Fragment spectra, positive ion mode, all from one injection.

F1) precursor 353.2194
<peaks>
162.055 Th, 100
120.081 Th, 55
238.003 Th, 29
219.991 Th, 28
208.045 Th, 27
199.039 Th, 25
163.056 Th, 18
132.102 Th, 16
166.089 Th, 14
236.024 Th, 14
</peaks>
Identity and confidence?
Small ions: 132.102 C6H14NO2+, 120.081 C8H10N+. Commonly read as 120.081 (phenylalanine immonium), though other structures fit. It comes off at 32 s.

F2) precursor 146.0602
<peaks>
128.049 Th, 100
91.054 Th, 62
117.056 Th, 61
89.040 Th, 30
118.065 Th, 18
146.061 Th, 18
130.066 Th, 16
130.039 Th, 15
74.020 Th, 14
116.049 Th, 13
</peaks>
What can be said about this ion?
Composition C9H8NO+; not identified further. It comes off at 40 s.

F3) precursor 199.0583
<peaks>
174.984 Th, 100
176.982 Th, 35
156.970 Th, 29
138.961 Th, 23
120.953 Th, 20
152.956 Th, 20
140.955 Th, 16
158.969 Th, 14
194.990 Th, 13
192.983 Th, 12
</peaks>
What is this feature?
No confident match or formula. It comes off at 47 s.

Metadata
Source: Mus musculus
MS platform: maXis
Study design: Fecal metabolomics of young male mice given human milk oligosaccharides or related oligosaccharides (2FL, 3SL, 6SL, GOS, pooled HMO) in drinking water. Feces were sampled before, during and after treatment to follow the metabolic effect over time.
Sample metadata: method: C18 reverse phase, positive ESI LC-MS/MS; time: day of treatment: d5; treatment stage: Treatment; material: feces; treatment: GOS in drinking water
